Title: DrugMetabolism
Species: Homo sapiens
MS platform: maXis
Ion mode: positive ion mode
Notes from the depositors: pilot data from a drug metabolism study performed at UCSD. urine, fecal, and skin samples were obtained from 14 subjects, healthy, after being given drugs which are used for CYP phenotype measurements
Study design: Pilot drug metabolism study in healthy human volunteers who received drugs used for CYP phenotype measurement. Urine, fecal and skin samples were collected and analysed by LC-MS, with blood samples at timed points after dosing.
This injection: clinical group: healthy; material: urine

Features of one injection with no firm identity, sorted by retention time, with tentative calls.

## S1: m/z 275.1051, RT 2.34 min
104.048	18	C7H6N+ loss of C4H13NO4S
116.066	100
117.068	9
160.037	6	C9H6NO2+ loss of C2H13NO2S
163.031	4	C8H7N2S+ loss of C3H12O4
163.070	4	C5H11N2O4+ loss of C6H8S
181.083	8
195.101	7	C11H15O3+ loss of H4N2OS
199.101	7
241.105	6
247.113	17
256.132	6
259.099	11
275.106	15	C11H19N2O4S+ (precursor)
Result: C11H19N2O4S+; most likely C11H18N2O4S as [M+H]+. No structure assigned. Likely class: Carboxylic acids and derivatives. This scan alone may not settle the call. Estimated probability 0.88.
Ranked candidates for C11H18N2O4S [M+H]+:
  CSCCC(NC=O)C(=O)N1CCCC1C(=O)O (in silico) (18%)
  not listed (82%)

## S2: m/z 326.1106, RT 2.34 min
85.023	10
116.067	18
137.054	10	C3H9N2O4+ loss of C12H8NNa
149.060	8	C9H9O2+ loss of C6H8N3NaO2
151.073	11	C7H12NaO2+ loss of C8H5N3O2
155.115	28
165.088	20
183.110	45	C9H15N2O2+ loss of C6H2NNaO2
184.107	7
191.079	18
251.091	8
291.156	8
307.129	8
326.111	100	C15H17N3NaO4+ (precursor)
Result: C15H17N3NaO4+; most likely C15H17N3O4 as [M+Na]+. No structure assigned. This ion alone may not settle the call. Estimated probability 0.82.

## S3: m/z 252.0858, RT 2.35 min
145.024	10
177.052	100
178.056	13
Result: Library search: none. Tentative formulas, best first: C10H13F3NO3+ 0.25. Losses from the precursor: C2H5NO2 to 177.052.

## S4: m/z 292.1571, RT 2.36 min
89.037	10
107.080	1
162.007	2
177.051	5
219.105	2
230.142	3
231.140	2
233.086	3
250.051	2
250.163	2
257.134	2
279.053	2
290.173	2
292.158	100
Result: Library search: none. Formula: undetermined. Fragments with one fitting formula: 107.080 C3H11N2O2+.

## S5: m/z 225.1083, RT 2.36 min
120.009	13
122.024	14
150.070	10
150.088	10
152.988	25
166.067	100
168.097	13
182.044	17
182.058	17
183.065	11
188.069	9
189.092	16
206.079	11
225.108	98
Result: Tentative composition C10H18NaO4+. This ion alone may not settle the call. Some main peaks are unassigned, so the spectrum may be mixed.

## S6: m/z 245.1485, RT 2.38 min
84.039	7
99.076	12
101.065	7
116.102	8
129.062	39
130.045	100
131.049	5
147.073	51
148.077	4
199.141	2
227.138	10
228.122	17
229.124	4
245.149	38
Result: Ion formula C11H21N2O4+; adduct and structure open. Some main peaks are unassigned, so the spectrum may be mixed.

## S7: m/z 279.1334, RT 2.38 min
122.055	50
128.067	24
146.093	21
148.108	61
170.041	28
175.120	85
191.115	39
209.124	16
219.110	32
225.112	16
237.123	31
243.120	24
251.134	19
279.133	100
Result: C14H19N2O4+; most likely C14H18N2O4 as [M+H]+. No structure assigned.

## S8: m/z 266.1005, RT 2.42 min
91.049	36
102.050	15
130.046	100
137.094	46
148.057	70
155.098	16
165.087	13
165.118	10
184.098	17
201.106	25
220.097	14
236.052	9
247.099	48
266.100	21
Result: Tentative composition C13H16NO5+. Some main peaks are unassigned, so the spectrum may be mixed.

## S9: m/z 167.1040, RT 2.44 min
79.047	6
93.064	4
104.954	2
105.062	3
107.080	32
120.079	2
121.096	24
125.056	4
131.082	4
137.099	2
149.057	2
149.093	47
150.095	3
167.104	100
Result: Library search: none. Tentative formulas, best first: C5H15N2O4+ 0.61. Top candidate: [M+H]+ of C5H14N2O4. If C5H15N2O4+: fragments: 149.093 C5H13N2O3+, 131.082 C5H11N2O2+, 125.056 C2H9N2O4+, 121.096 C4H13N2O2+, 107.080 C3H11N2O2+, 93.064 C2H9N2O2+. Losses from the precursor: H2O to 149.093.

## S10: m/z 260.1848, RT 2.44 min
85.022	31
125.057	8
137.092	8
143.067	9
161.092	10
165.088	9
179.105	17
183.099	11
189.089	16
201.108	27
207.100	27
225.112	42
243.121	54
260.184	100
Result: Tentative composition C13H26NO4+. This scan alone may not settle the call. Some main peaks are unassigned, so the spectrum may be mixed.

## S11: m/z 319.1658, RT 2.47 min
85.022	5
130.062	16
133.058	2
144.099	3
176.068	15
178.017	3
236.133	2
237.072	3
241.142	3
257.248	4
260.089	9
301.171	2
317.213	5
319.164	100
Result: Tentative composition C17H23N2O4+. This scan alone may not settle the call.

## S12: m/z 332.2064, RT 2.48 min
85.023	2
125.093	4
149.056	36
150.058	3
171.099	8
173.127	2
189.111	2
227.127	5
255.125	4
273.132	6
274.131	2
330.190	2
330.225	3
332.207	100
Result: Tentative composition C16H30NO6+.

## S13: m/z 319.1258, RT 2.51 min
157.093	2	C5H14N2NaO2+ loss of C9H6O3
161.105	2	C8H14N2Na+ loss of C6H6O5
175.112	2	C12H15O+ loss of C2H5N2NaO4
213.053	2
231.111	13
232.095	3
249.109	2
277.118	2	C14H17N2O4+ loss of H3NaO
285.137	3
299.161	2
301.073	2
301.090	2
317.148	2
319.127	100	C14H20N2NaO5+ (precursor)
Result: C14H20N2NaO5+; most likely C14H20N2O5 as [M+Na]+. No structure assigned. This ion alone may not settle the call. Estimated probability 0.88.

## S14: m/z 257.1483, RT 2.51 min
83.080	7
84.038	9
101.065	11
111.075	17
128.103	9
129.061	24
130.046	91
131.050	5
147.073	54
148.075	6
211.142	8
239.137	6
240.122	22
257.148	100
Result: C12H21N2O4+; most likely C12H20N2O4 as [M+H]+. No structure assigned. Some main peaks are unassigned, so the spectrum may be mixed.

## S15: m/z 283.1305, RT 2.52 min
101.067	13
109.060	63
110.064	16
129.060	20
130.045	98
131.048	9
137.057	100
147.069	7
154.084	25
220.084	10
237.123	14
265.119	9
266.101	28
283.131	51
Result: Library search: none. Formula: undetermined. Losses from the precursor: NH3 to 266.101, CH2O2 to 237.123.

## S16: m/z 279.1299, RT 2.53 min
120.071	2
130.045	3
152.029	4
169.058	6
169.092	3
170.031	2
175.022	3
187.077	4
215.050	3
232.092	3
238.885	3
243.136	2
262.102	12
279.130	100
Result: Tentative composition C12H20N2NaO4+. This ion alone may not settle the call.

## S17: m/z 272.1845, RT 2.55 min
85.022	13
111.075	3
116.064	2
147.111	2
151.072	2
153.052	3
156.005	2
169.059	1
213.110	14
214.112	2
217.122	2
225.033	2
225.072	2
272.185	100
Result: Ion formula C14H26NO4+; adduct and structure open. This scan alone may not settle the call.

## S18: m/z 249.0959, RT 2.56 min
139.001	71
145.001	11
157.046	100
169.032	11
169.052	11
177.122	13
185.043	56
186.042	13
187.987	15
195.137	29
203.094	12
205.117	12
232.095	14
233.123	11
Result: Tentative composition C10H17O7+. Some main peaks are unassigned, so the spectrum may be mixed.

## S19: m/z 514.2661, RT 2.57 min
159.111	4
239.177	10	C18H23+
240.183	4
265.103	4
267.125	3
267.171	9	C19H23O+
271.078	4
285.184	100	C19H25O2+
286.188	16
303.195	24	C19H27O3+
304.199	5
321.203	4	C19H29O4+ loss of C6H11NO6
496.269	3
514.262	6	C25H40NO10+ (precursor)
Result: C25H40NO10+; most likely C25H36O10 as [M+NH4]+. No structure assigned. Estimated probability 0.75.

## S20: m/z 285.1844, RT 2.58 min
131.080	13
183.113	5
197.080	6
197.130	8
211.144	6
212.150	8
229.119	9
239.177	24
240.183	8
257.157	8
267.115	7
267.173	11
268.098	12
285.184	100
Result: Tentative composition C19H25O2+.

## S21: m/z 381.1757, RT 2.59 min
109.094	4
133.096	11
141.015	7
141.125	14
151.110	9	C10H15O+
169.120	100	C10H17O2+
170.122	6
187.131	20	C10H19O3+ loss of C6H10O7
188.131	2
205.080	2
205.142	13	C10H21O4+ loss of C6H8O6
207.097	4
Result: Tentative composition C16H29O10+. This scan alone may not settle the call. Estimated probability 0.71.

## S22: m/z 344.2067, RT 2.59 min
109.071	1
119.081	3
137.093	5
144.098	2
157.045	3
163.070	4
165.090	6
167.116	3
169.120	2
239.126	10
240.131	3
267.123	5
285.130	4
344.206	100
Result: Ion formula C17H30NO6+; adduct and structure open. This scan alone may not settle the call.

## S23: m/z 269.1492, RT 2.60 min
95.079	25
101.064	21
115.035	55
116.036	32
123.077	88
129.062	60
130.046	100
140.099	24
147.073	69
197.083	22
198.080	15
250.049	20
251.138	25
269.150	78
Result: Tentative composition C13H21N2O4+. Some main peaks are unassigned, so the spectrum may be mixed.

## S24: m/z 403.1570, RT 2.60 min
99.071	8
109.079	7
141.013	11
163.072	7	C8H12NaO2+
191.143	9	C13H19O+
193.116	21
201.097	8
209.079	9
211.167	7
227.070	7
227.125	98	C10H20NaO4+ loss of C6H8O6
228.127	7
229.081	8
403.156	100	C16H28NaO10+ (precursor)
Result: Ion formula C16H28NaO10+; adduct and structure open. This scan alone may not settle the call. Estimated probability 0.92.

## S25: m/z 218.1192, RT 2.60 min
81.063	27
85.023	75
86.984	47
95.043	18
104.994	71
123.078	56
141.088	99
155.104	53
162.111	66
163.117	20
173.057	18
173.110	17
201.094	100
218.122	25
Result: Tentative composition C10H20NO2S+. This scan alone may not settle the call. Some main peaks are unassigned, so the spectrum may be mixed.

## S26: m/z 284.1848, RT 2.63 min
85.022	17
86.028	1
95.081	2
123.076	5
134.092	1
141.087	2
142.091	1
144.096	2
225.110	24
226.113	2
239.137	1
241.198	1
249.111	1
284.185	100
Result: Tentative composition C15H26NO4+. This scan alone may not settle the call.

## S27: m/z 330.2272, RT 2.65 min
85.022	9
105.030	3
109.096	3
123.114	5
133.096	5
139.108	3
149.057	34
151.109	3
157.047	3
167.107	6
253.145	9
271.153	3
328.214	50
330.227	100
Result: Tentative composition C17H32NO5+.

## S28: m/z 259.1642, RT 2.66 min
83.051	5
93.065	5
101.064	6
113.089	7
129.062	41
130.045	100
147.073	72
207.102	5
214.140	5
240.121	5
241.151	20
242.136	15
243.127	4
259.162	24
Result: Ion formula C12H23N2O4+; adduct and structure open. Some main peaks are unassigned, so the spectrum may be mixed.

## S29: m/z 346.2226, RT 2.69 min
122.100	2
139.110	5	C9H15O+
151.070	2
157.121	3	C9H17O2+ loss of C8H15NO4
167.103	2
169.115	3
171.133	3
185.115	6	C10H17O3+ loss of C7H15NO3
203.126	13	C10H19O4+ loss of C7H13NO2
241.145	4
269.139	4	C14H21O5+ loss of C3H11NO
287.149	6	C14H23O6+ loss of C3H9N
344.212	2
346.222	100	C17H32NO6+ (precursor)
Result: Tentatively the lipid CAR 10:1;O2 (C17H31NO6, [M+H]+). This scan alone may not settle the call. Estimated probability 0.61.
